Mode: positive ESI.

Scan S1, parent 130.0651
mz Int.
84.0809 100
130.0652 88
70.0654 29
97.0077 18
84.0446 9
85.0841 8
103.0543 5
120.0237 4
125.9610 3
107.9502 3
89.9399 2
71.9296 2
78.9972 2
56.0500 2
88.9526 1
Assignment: Best ion formula, uncertain: C9H8N+. This scan alone may not settle the call. RT 35 s.

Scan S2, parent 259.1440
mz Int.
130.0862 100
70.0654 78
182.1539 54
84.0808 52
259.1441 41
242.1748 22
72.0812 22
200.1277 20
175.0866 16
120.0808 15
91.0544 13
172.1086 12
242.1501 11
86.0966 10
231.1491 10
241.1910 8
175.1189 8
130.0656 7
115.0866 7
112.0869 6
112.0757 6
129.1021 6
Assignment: C15H19N2O2+; most likely C15H18N2O2 as [M+H]+. No structure assigned. RT 37 s.
Peak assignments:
- 70.0654 = C4H8N+
- 72.0812 = C4H10N+
- 84.0808 = C5H10N+
- 86.0966 = C5H12N+
- 91.0544 = C7H7+
- 112.0757 = C6H10NO+
- 115.0866 = C5H11N2O+
- 120.0808 = C8H10N+
- 129.1021 = C6H13N2O+
- 130.0656 = C9H8N+
- 130.0862 = C6H12NO2+
- 175.0866 = C10H11N2O+ loss of C5H8O
- 231.1491 = C14H19N2O+ loss of CO
- 259.1441 = precursor

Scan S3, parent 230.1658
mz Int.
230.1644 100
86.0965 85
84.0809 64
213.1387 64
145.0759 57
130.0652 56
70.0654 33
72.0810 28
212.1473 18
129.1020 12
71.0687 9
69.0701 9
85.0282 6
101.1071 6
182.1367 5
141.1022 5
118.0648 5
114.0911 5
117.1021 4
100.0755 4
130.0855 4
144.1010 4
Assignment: C14H20N3+; most likely C14H19N3 as [M+H]+. No structure assigned. RT 37 s.
Peak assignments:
- 69.0701 = C5H9+
- 70.0654 = C4H8N+
- 72.0810 = C4H10N+
- 84.0809 = C5H10N+
- 86.0965 = C5H12N+
- 101.1071 = C5H13N2+
- 118.0648 = C8H8N+
- 130.0652 = C9H8N+
- 145.0759 = C9H9N2+ loss of C5H11N
- 213.1387 = C14H17N2+ loss of NH3
- 230.1644 = precursor

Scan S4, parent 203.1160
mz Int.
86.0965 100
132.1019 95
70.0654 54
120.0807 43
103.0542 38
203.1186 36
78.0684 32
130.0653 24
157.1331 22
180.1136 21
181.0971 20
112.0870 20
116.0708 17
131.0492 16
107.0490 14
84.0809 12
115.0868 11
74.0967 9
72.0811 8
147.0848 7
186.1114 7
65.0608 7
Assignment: Low-mass fragments fit 132.1019 C6H14NO2+, 120.0807 C8H10N+, 116.0708 C5H10NO2+, 115.0868 C5H11N2O+, 107.0490 C7H7O+, 103.0542 C8H7+, 86.0965 C5H12N+, 84.0809 C5H10N+, 74.0967 C4H12N+, 72.0811 C4H10N+, 70.0654 C4H8N+. RT 37 s.

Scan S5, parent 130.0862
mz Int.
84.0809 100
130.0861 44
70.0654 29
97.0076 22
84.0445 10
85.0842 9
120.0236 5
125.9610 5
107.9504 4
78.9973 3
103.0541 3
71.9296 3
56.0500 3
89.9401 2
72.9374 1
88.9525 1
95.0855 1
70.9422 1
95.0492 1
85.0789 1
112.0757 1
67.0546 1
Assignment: C6H12NO2+; most likely C6H11NO2 as [M+H]+. No structure assigned. This scan alone may not settle the call. RT 37 s.
Peak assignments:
- 70.0654 = C4H8N+ loss of C2H4O2
- 84.0445 = C4H6NO+ loss of C2H6O
- 84.0809 = C5H10N+ loss of CH2O2
- 130.0861 = precursor
Structure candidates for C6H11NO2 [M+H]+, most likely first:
- Pipecolic acid, O=C(O)C1CCCCN1 (0.44)
- N-Methyl-L-proline, CN1CCCC1C(=O)O (0.04)
- none of these (0.52)

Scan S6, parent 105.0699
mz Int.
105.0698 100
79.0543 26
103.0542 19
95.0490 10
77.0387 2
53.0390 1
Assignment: Ion formula C8H9+; adduct and structure open. RT 38 s.

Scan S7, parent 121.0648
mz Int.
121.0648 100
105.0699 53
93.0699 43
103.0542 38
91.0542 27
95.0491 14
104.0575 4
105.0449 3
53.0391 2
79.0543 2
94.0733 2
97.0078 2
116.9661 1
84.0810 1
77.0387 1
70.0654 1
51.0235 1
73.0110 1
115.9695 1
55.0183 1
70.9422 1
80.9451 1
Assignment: Ion formula C8H9O+; adduct and structure open. RT 39 s.
Peak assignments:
- 53.0391 = C4H5+ loss of C4H4O
- 79.0543 = C6H7+ loss of C2H2O
- 91.0542 = C7H7+ loss of CH2O
- 93.0699 = C7H9+ loss of CO
- 95.0491 = C6H7O+ loss of C2H2
- 103.0542 = C8H7+ loss of H2O
- 121.0648 = precursor

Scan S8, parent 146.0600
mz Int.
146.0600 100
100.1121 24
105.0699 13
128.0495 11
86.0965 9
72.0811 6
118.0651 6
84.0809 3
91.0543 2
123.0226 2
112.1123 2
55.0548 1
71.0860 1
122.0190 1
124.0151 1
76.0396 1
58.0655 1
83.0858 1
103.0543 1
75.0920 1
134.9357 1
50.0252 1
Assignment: Ion formula C9H8NO+; adduct and structure open. May be an in-source fragment. RT 40 s.

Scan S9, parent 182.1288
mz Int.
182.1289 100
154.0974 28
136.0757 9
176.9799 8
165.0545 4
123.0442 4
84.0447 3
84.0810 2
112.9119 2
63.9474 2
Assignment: Best ion formula, uncertain: C9H16N3O+. RT 44 s.
Peak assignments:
- 84.0447 = C4H6NO+ loss of C5H10N2
- 84.0810 = C5H10N+ loss of C4H6N2O
- 136.0757 = C8H10NO+ loss of CH6N2
- 154.0974 = C7H12N3O+ loss of C2H4
- 182.1289 = precursor
Structure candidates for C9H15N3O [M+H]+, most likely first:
- 2-(diethylamino)-4-methyl-1H-pyrimidin-6-one, CCN(CC)c1nc(C)cc(=O)[nH]1 (0.32)
- 4-ethoxy-N-ethyl-6-methylpyrimidin-2-amine, CCNc1nc(C)cc(OCC)n1 (0.04)
- none of these (0.64)

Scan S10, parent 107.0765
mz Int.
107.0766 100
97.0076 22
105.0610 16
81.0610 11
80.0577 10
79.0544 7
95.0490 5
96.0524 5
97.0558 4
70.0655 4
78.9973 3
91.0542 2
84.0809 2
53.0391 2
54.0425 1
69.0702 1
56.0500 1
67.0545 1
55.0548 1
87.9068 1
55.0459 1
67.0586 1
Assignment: No annotation. RT 44 s.

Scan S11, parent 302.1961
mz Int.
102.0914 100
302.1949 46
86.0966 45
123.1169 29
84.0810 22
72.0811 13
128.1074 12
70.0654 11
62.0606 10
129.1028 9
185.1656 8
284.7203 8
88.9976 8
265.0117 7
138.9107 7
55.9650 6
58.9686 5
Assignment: Best ion formula, uncertain: C15H28NO5+. RT 45 s.
Peak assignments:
- 62.0606 = C2H8NO+
- 70.0654 = C4H8N+
- 72.0811 = C4H10N+
- 84.0810 = C5H10N+
- 86.0966 = C5H12N+
- 102.0914 = C5H12NO+
- 123.1169 = C9H15+
- 128.1074 = C7H14NO+
- 302.1949 = precursor
Structure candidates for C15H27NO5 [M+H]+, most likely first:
- CC1(C)CC(OC(=O)CCC(=O)O)CC(C)(C)N1CCO (0.18)
- CCON1C(C)(C)CC(OC(=O)CCC(=O)O)CC1(C)C (0.05)
- none of these (0.77)

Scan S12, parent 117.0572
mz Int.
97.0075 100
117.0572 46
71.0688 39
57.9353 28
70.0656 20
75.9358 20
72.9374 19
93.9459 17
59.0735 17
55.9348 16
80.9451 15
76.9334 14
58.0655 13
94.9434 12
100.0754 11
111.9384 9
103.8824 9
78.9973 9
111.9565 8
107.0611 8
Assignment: Not annotated. RT 48 s.

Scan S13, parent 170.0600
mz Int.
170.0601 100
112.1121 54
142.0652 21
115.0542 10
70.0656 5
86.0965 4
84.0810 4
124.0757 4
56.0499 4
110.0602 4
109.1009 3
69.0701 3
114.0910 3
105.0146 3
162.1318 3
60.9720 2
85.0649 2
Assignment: Best ion formula, uncertain: C11H8NO+. RT 48 s.

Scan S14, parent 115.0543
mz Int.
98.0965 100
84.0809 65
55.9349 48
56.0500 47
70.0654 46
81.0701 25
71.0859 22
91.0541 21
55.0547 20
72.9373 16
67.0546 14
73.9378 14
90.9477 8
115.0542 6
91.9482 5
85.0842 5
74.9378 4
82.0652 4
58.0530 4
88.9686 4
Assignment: Unassigned. RT 49 s.

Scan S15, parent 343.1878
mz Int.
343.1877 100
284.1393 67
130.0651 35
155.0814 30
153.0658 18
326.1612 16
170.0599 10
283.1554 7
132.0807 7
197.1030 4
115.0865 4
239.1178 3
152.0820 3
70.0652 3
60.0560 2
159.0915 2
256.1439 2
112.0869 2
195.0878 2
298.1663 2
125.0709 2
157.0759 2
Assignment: [M+H]+ of C17H22N6O2; a weak lead is NC(N)=NCCCC1NC(=O)C(Cc2c[nH]c3ccccc23)NC1=O or something close to it. Class: Indoles and derivatives. RT 49 s.
Peak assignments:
- 115.0865 = C5H11N2O+
- 130.0651 = C9H8N+
- 132.0807 = C9H10N+
- 152.0820 = C7H10N3O+
- 153.0658 = C7H9N2O2+
- 155.0814 = C7H11N2O2+
- 170.0599 = C11H8NO+
- 197.1030 = C8H13N4O2+
- 239.1178 = C15H15N2O+
- 283.1554 = C16H19N4O+ loss of CH4N2O
- 284.1393 = C16H18N3O2+ loss of CH5N3
- 326.1612 = C17H20N5O2+ loss of NH3
- 343.1877 = precursor
Structure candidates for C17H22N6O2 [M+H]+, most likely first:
- NC(N)=NCCCC1NC(=O)C(Cc2c[nH]c3ccccc23)NC1=O (0.56)
- none of these (0.44)

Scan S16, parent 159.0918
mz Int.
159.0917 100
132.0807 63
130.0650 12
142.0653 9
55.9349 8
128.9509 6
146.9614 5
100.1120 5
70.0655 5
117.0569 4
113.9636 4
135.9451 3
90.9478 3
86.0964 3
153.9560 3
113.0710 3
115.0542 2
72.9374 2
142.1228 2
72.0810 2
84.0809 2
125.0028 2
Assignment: Ion formula C10H11N2+; adduct and structure open. This scan alone may not settle the call. RT 50 s.
Peak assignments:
- 70.0655 = C4H8N+ loss of C6H3N
- 130.0650 = C9H8N+ loss of CH3N
- 132.0807 = C9H10N+ loss of HCN
- 142.0653 = C10H8N+ loss of NH3
- 159.0917 = precursor

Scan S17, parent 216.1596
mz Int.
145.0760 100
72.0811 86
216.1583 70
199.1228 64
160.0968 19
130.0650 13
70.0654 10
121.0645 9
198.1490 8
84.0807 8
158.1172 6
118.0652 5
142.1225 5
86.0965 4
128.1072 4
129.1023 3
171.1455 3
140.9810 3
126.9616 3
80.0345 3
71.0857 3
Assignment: Ion formula C11H22NO3+; adduct and structure open. This scan alone may not settle the call. RT 51 s.

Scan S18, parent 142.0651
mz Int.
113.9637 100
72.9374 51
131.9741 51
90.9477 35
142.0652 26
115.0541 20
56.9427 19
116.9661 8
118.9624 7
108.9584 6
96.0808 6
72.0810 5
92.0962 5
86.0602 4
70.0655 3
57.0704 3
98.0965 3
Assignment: Reads as inorganic or metal-containing ion. RT 51 s.

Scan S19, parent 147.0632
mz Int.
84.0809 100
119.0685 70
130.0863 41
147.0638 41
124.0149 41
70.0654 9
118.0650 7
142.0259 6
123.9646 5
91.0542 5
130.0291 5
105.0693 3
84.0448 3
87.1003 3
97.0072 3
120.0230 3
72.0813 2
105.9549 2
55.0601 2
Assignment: Best ion formula, uncertain: C9H8NO+. The selected precursor is its M+1 isotope peak. RT 52 s.

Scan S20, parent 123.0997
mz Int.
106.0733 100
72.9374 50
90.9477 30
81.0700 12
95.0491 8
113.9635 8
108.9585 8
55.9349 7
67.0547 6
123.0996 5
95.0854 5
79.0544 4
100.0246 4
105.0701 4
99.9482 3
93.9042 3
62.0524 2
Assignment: Precursor loses NH3 to 106.0733. RT 53 s.

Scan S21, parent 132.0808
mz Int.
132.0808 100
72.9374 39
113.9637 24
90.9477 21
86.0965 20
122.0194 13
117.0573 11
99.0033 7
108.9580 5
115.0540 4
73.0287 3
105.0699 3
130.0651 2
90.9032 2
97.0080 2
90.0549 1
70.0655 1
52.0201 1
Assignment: Best ion formula, uncertain: C9H10N+. May be an in-source fragment. RT 53 s.

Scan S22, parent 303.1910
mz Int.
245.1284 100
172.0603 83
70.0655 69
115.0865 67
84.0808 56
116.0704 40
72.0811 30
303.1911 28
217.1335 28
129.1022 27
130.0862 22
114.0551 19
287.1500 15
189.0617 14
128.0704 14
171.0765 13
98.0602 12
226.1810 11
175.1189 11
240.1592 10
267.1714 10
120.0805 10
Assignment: Low-mass fragments fit 172.0603 C7H10NO4+, 171.0765 C7H11N2O3+, 130.0862 C6H12NO2+, 129.1022 C6H13N2O+, 128.0704 C6H10NO2+, 116.0704 C5H10NO2+, 115.0865 C5H11N2O+, 114.0551 C5H8NO2+, 98.0602 C5H8NO+, 84.0808 C5H10N+, 72.0811 C4H10N+, 70.0655 C4H8N+. RT 54 s.

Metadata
Source given for the study: environmental samples
MS platform: Q Exactive
Run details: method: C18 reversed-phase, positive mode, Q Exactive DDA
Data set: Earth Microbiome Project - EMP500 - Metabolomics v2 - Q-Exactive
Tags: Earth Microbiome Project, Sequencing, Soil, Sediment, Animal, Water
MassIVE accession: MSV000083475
